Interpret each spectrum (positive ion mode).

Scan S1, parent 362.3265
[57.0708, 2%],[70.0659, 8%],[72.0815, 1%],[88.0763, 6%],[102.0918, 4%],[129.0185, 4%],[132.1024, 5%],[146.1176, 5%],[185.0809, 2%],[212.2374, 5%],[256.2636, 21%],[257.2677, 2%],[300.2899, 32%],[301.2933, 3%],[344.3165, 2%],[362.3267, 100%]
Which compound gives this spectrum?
Tentatively CCCCCCCCCCCCN(CCOCCO)CCOCCO or a related isomer (C20H43NO4, [M+H]+). Likely class: Organonitrogen compounds. Retention 2.5 min.
Candidates for C20H43NO4 [M+H]+, with the chance of each: CCCCCCCCCCCCN(CCOCCO)CCOCCO 0.56; other 0.44
Annotated peaks: m/z 362.3267 precursor; m/z 344.3165 C20H42NO3+ (H2O lost); m/z 300.2899 C18H38NO2+ (C2H6O2 lost); m/z 256.2636 C16H34NO+; m/z 212.2374 C14H30N+; m/z 146.1176 C7H16NO2+; m/z 132.1024 C6H14NO2+; m/z 102.0918 C5H12NO+; m/z 88.0763 C4H10NO+; m/z 72.0815 C4H10N+; m/z 70.0659 C4H8N+; m/z 57.0708 C4H9+

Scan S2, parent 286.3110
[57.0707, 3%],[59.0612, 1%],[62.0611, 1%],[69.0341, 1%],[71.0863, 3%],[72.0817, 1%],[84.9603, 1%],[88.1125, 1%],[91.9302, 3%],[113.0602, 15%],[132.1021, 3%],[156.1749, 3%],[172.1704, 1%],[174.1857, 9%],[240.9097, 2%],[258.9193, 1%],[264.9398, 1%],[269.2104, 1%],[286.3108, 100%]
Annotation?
Likely formula C18H39NO ([M+H]+, ion C18H40NO+). Retention 2.5 min.

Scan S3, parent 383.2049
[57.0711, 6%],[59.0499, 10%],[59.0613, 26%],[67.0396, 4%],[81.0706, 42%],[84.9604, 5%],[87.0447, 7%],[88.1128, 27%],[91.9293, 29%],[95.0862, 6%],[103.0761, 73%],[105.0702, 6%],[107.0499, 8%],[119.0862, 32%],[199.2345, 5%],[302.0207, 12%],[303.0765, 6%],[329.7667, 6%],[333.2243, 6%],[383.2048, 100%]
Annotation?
Tentatively Tributyl citrate, CCCCOC(=O)CC(O)(CC(=O)OCCCC)C(=O)OCCCC (C18H32O7, [M+Na]+). A better scan would help confirm this. Retention 2.5 min.
Candidates for C18H32O7 [M+Na]+, with the chance of each: Tributyl citrate, CCCCOC(=O)CC(O)(CC(=O)OCCCC)C(=O)OCCCC 0.65; other 0.35
Annotated peaks: m/z 383.2048 precursor; m/z 119.0862 C9H11+; m/z 107.0499 C7H7O+; m/z 105.0702 C8H9+; m/z 103.0761 C5H11O2+; m/z 95.0862 C7H11+; m/z 87.0447 C4H7O2+; m/z 81.0706 C6H9+; m/z 59.0499 C3H7O+; m/z 57.0711 C4H9+

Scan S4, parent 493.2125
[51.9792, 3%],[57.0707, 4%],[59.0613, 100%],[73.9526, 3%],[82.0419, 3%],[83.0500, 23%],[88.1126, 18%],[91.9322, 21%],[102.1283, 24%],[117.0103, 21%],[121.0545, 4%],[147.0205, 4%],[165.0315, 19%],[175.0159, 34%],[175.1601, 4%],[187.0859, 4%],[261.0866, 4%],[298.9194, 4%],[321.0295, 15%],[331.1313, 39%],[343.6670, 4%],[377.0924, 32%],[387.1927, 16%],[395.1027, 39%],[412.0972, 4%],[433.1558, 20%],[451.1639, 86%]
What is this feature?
By mass alone: 102.1283 C6H16N+, 88.1126 C5H14N+, 59.0613 C2H7N2+. Retention 2.5 min.

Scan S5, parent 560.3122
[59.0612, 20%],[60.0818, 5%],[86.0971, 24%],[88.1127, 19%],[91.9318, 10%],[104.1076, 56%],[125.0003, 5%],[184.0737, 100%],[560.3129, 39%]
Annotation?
By mass alone: 104.1076 C5H14NO+, 88.1127 C5H14N+, 86.0971 C5H12N+, 59.0612 C2H7N2+. Retention 2.5 min.

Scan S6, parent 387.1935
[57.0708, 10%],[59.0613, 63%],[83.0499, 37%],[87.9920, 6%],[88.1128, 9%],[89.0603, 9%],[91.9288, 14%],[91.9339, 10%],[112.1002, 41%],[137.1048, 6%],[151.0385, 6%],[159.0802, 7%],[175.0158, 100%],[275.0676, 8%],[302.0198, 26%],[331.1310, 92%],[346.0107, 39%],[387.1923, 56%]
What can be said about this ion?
Best ion formula, uncertain: C21H27N2O5+. A better scan would help confirm this. Retention 2.5 min.
Annotated peaks: m/z 387.1923 precursor; m/z 331.1310 C17H19N2O5+ (C4H8 lost); m/z 275.0676 C13H11N2O5+; m/z 159.0802 C11H11O+; m/z 151.0385 C8H7O3+; m/z 88.1128 C5H14N+; m/z 83.0499 C5H7O+; m/z 59.0613 C2H7N2+; m/z 57.0708 C4H9+

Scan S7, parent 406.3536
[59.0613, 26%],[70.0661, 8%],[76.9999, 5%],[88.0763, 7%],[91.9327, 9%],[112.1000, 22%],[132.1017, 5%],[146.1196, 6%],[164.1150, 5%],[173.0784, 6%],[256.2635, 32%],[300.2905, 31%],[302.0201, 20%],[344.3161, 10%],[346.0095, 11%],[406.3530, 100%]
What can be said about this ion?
The ion is C22H48NO5+. A better scan would help confirm this. Retention 2.5 min.

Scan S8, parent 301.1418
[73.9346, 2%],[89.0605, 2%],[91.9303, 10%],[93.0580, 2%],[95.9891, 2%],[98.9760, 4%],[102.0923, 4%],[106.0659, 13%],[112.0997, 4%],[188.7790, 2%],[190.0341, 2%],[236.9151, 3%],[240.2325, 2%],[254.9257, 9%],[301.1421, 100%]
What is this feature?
By mass alone: 106.0659 C7H8N+, 89.0605 C4H9O2+. Retention 2.5 min.

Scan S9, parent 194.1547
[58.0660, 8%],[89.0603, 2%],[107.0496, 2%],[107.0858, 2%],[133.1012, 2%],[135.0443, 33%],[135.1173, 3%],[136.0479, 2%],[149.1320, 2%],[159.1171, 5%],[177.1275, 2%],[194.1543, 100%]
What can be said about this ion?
Likely formula C12H19NO ([M+H]+, ion C12H20NO+). Retention 2.6 min.

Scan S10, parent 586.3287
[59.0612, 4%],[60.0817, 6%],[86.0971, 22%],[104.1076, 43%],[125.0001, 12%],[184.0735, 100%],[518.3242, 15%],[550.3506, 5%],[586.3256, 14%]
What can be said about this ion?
By mass alone: 104.1076 C5H14NO+, 86.0971 C5H12N+, 60.0817 C3H10N+. Retention 2.6 min.

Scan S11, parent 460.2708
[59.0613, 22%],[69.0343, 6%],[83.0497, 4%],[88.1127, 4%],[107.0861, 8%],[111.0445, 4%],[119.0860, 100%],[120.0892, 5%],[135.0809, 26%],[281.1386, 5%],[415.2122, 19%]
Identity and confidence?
By mass alone: 119.0860 C9H11+, 107.0861 C8H11+, 59.0613 C2H7N2+. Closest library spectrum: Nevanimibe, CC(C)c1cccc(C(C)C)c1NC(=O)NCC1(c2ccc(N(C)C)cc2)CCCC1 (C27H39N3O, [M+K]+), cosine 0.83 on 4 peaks; too weak to name it. Retention 2.6 min.

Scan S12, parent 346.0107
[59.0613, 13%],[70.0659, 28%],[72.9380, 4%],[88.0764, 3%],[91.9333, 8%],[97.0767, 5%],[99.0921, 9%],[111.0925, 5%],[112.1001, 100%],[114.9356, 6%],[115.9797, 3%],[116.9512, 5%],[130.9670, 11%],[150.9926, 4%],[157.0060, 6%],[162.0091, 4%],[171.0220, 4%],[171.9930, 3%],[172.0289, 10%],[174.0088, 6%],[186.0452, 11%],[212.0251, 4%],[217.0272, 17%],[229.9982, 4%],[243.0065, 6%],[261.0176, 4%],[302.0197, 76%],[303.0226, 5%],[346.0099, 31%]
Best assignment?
By mass alone: 99.0921 C5H11N2+, 70.0659 C4H8N+, 59.0613 C2H7N2+. Retention 2.6 min.

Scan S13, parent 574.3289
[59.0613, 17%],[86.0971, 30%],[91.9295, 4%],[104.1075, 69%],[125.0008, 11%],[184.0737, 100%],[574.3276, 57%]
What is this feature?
Best ion formula, uncertain: C26H54ClNO8P+. A better scan would help confirm this. Retention 2.6 min.
Candidates for C26H54ClNO8P [M]+, with the chance of each: CCCCCCCCC(O)C(Cl)CCCCCCCC(=O)OC(CO)CO[P+]([O-])(O)OCC[N+](C)(C)C 0.10; other 0.90
Annotated peaks: m/z 574.3276 precursor; m/z 104.1075 C5H14NO+; m/z 86.0971 C5H12N+

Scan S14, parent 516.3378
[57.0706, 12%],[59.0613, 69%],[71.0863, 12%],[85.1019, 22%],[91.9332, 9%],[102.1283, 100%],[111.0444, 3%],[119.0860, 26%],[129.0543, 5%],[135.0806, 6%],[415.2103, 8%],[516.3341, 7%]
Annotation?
By mass alone: 119.0860 C9H11+, 102.1283 C6H16N+, 85.1019 C6H13+, 71.0863 C5H11+, 59.0613 C2H7N2+, 57.0706 C4H9+. Retention 2.6 min.

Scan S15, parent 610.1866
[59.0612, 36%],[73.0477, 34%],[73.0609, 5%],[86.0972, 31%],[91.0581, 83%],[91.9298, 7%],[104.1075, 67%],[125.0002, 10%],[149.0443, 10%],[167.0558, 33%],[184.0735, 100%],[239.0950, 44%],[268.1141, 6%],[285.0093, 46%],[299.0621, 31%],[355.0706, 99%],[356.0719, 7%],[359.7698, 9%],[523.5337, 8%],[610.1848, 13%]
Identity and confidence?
Reads as siloxane background ion. A better scan would help confirm this. Retention 2.7 min.

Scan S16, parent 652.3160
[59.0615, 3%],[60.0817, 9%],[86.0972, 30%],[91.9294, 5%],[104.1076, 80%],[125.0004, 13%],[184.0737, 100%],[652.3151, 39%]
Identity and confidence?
By mass alone: 104.1076 C5H14NO+, 86.0972 C5H12N+, 60.0817 C3H10N+. Retention 2.7 min.

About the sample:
Sample origin: Homo sapiens
Acquired on: Q-Exactive
Preparation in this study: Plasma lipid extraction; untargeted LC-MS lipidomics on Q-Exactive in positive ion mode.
Material: plasma
Clinical group: early-stage lung cancer
Method: positive mode LC-MS, Q-Exactive
Project: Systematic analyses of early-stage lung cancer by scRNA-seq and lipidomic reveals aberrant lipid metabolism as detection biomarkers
